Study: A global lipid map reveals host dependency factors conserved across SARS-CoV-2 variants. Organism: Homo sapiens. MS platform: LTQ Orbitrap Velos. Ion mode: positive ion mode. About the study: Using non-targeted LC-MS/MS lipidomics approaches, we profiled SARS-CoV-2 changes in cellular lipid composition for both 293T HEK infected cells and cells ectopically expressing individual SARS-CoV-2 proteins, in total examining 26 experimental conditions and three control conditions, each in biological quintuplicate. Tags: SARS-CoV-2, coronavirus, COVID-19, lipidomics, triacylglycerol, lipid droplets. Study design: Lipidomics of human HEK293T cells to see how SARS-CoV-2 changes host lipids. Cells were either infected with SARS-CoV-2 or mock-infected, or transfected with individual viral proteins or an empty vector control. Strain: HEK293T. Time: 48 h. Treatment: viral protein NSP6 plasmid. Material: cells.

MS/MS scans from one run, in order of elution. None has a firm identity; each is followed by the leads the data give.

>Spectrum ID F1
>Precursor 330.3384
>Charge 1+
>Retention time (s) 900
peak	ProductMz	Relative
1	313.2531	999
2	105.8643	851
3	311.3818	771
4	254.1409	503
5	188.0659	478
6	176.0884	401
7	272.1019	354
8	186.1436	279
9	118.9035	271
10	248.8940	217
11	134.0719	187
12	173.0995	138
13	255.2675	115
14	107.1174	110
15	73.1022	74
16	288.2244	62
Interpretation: Ion formula probably C20H44NO2+. Much of the strong signal is not assigned to this ion.

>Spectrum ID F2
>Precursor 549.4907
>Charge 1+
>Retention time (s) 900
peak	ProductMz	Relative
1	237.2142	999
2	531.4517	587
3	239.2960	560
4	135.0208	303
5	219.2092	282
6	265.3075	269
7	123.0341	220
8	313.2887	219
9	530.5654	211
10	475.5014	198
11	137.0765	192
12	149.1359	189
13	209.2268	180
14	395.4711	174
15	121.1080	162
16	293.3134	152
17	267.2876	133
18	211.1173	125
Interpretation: Composition C35H65O4+; not identified further. This scan alone may not settle the call. Much of the strong signal is not assigned to this ion.

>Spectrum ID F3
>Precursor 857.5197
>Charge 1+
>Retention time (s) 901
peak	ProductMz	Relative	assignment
1	282.9500	999	C6H4O11P+
2	597.5023	441
3	575.4636	367	C36H64O3P+
4	671.5419	60	C39H76O6P+
5	615.5270	60
6	672.5756	46
7	769.4385	39
8	770.4536	29
9	265.0099	24
10	649.6307	22
11	207.9022	21
12	839.6763	18
13	621.3121	13
14	603.3570	10
Interpretation: Likely formula C43H79O13P ([M+Na]+, ion C43H79NaO13P+). This scan alone may not settle the call. Estimated probability 0.71.

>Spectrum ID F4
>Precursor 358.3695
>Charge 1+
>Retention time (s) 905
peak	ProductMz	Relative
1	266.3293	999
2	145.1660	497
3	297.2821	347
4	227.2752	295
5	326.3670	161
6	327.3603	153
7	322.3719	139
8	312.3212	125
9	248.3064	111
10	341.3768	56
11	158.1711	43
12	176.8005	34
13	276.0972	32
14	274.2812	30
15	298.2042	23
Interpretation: Composition C22H48NO2+; not identified further. Much of the strong signal is not assigned to this ion.

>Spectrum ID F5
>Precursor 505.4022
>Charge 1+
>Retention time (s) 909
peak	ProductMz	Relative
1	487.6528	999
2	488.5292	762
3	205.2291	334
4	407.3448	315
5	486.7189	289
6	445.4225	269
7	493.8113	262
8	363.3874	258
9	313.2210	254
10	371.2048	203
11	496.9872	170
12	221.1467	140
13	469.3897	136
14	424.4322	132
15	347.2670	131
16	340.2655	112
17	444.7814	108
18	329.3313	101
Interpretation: Ion formula probably C30H53N2O4+. This scan alone may not settle the call. Much of the strong signal is not assigned to this ion.

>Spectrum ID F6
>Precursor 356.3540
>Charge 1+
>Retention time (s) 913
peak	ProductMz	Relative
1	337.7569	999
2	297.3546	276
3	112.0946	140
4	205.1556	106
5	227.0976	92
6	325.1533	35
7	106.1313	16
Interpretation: Composition C22H46NO2+; not identified further. Much of the strong signal is not assigned to this ion.

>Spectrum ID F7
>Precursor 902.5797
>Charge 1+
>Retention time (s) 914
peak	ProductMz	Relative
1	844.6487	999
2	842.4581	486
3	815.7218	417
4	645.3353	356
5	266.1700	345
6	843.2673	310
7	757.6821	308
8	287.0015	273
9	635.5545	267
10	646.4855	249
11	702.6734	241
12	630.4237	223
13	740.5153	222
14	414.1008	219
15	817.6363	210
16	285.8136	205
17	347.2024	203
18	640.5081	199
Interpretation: Ion formula probably C47H85NO13P+.

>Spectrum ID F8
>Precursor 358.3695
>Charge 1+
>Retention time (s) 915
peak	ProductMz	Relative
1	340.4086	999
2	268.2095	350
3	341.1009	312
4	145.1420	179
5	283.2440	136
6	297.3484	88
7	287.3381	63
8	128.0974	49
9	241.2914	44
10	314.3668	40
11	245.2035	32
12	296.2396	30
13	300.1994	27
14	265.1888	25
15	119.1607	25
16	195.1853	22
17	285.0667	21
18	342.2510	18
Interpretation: Ion formula probably C22H48NO2+.

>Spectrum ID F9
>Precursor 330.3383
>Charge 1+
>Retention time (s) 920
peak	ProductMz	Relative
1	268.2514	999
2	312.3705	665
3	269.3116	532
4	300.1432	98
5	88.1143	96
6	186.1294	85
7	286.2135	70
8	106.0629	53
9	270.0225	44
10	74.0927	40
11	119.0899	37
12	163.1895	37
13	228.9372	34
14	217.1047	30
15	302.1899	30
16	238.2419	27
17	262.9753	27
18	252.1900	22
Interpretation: Ion formula probably C20H44NO2+. Much of the strong signal is not assigned to this ion.

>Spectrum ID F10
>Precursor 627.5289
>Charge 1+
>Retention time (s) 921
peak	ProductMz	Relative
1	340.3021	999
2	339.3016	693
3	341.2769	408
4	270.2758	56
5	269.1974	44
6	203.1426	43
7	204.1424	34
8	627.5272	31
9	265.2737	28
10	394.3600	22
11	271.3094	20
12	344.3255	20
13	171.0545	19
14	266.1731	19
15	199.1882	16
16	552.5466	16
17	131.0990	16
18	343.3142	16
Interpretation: Ion formula probably C41H69O4+. The selected precursor is its M+2 isotope peak.

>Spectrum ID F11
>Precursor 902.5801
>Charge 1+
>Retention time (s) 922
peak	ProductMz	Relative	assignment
1	558.4120	999	C34H57NO3P+
2	885.7525	890
3	623.5810	630	C43H75O2+
4	842.8920	465
5	553.4999	419	C38H65O2+
6	717.7595	355
7	191.1925	295
8	781.5402	284	C44H78O9P+
9	598.3278	261
10	884.5885	260
11	740.5308	171
12	713.6617	131
13	589.2731	92
14	475.2985	46	C28H44O4P+
15	620.2763	32
Interpretation: Ion formula probably C47H85NO13P+. This scan alone may not settle the call. Estimated probability 0.77.

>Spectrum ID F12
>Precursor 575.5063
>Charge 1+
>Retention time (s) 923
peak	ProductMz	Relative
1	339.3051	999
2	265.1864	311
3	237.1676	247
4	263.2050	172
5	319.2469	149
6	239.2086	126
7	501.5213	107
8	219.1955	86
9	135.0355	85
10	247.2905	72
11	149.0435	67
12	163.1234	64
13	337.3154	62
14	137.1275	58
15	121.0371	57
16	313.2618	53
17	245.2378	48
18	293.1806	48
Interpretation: Ion formula probably C37H67O4+. This scan alone may not settle the call. Much of the strong signal is not assigned to this ion.

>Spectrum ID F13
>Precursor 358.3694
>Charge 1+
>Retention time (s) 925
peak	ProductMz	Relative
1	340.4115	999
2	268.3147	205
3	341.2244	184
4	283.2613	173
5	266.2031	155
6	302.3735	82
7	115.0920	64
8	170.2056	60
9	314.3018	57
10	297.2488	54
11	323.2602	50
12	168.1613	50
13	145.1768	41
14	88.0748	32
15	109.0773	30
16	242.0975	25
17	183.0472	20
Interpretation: Ion formula probably C22H48NO2+.

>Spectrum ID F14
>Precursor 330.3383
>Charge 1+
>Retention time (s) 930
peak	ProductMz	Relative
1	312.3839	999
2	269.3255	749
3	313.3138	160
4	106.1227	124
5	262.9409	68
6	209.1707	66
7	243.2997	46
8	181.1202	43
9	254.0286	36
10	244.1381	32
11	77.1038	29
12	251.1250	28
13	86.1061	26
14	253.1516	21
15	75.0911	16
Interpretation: Composition C20H44NO2+; not identified further. Much of the strong signal is not assigned to this ion.

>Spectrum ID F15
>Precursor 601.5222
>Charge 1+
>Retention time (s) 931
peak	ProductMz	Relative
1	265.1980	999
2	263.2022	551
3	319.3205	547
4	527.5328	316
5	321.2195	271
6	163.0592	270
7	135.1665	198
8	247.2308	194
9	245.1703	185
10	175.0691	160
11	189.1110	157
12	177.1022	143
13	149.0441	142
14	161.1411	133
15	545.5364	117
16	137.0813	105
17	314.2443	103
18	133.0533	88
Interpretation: Ion formula probably C39H69O4+. Much of the strong signal is not assigned to this ion.

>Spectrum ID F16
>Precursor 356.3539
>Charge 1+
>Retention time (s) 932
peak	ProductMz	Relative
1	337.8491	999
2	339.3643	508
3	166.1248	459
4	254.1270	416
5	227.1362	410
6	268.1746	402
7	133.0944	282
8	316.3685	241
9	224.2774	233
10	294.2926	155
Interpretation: Composition C22H46NO2+; not identified further. Much of the strong signal is not assigned to this ion.

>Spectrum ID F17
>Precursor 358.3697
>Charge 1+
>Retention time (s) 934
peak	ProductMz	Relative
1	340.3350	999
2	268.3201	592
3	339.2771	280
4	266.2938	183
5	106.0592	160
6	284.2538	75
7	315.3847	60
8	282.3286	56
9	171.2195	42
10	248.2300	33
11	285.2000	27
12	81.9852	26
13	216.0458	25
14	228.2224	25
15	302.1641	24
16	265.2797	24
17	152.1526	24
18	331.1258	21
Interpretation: Tentatively Butyl stearate, CCCCCCCCCCCCCCCCCC(=O)OCCCC or a related isomer (C22H44O2, [M+NH4]+).

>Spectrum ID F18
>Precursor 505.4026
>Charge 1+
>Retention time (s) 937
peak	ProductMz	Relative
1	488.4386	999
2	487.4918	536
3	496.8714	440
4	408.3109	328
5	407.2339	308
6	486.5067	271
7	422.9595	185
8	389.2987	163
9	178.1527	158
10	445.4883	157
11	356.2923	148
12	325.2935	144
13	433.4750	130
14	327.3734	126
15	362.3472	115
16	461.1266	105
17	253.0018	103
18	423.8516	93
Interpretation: Ion formula probably C30H53N2O4+. This scan alone may not settle the call. Much of the strong signal is not assigned to this ion.

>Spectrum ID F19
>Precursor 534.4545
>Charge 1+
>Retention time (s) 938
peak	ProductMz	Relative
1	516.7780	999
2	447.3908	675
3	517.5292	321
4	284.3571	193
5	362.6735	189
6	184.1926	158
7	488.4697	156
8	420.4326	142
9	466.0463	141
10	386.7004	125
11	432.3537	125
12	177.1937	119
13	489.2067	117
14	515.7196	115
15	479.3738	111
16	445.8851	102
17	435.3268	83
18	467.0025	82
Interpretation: Ion formula probably C33H60NO4+. This scan alone may not settle the call. Much of the strong signal is not assigned to this ion.

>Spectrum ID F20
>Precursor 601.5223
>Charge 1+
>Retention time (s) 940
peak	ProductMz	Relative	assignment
1	601.5217	999	C39H69O4+ precursor
2	95.0859	659	C7H11+
3	109.1016	366	C8H13+
4	135.1174	268	C10H15+
5	97.1015	262	C7H13+
6	121.1017	254	C9H13+
7	123.1174	202	C9H15+
8	265.2538	194	C18H33O+
9	263.2383	152	C18H31O+
10	149.1331	140	C11H17+
11	93.0703	126	C7H9+
12	107.0860	124	C8H11+
13	137.1331	121	C10H17+
14	111.1173	121	C8H15+
15	247.2428	98	C18H31+
16	163.1489	90	C12H19+
17	133.1018	72	C10H13+
18	161.1331	69	C12H17+
Interpretation: Likely formula C39H70O5 ([M+H-H2O]+, ion C39H69O4+). Estimated probability 0.84.

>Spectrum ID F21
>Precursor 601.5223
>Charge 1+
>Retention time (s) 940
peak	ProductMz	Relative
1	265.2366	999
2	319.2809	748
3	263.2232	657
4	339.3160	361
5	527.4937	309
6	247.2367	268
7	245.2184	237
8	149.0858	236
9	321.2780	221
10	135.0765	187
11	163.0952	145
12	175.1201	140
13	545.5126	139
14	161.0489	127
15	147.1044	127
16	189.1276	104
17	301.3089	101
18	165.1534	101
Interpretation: Ion formula probably C39H69O4+. This scan alone may not settle the call. Much of the strong signal is not assigned to this ion.

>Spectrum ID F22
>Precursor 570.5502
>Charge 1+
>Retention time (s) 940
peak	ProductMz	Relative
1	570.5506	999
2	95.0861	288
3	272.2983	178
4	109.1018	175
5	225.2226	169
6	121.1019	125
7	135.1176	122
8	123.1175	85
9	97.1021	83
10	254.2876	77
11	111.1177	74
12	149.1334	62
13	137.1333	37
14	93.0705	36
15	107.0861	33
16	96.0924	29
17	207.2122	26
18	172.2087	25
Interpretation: Small ions: 149.1334 C11H17+, 137.1333 C10H17+, 135.1176 C10H15+, 123.1175 C9H15+, 121.1019 C9H13+, 111.1177 C8H15+, 109.1018 C8H13+, 107.0861 C8H11+, 97.1021 C7H13+, 95.0861 C7H11+, 93.0705 C7H9+. Formula: undetermined. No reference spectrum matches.

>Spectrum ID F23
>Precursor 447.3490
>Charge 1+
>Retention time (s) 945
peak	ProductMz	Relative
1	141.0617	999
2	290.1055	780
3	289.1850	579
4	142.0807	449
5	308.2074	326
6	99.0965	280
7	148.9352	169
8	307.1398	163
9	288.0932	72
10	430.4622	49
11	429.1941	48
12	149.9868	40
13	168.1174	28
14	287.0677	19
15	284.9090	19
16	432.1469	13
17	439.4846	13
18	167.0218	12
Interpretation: Ion formula probably C28H47O4+. This scan alone may not settle the call. Much of the strong signal is not assigned to this ion.

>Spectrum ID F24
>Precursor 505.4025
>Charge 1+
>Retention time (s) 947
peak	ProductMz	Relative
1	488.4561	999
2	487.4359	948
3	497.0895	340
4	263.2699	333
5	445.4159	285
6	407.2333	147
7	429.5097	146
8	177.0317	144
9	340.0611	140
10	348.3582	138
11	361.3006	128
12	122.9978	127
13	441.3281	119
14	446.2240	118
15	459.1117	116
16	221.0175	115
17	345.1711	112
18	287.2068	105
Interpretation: Ion formula probably C30H53N2O4+. This scan alone may not settle the call. Much of the strong signal is not assigned to this ion.

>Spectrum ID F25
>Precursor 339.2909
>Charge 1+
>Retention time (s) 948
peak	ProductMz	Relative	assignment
1	339.2912	999	C21H39O3+ precursor
2	95.0860	136	C7H11+
3	97.1017	112	C7H13+
4	109.1018	92	C8H13+
5	135.1176	91	C10H15+
6	121.1019	81	C9H13+
7	149.1333	60	C11H17+
8	265.2541	57	C18H33O+ (C3H6O2 lost)
9	111.1175	54	C8H15+
10	247.2433	45	C18H31+ (C3H8O3 lost)
11	107.0860	38	C8H11+
12	123.1175	37	C9H15+
13	163.1487	29	C12H19+
14	111.0810	24	C7H11O+
15	125.0969	23	C8H13O+
16	97.0653	21	C6H9O+
17	93.0703	19	C7H9+
18	139.1124	18	C9H15O+
Interpretation: Likely formula C21H40O4 ([M+H-H2O]+, ion C21H39O3+). Estimated probability 0.84.
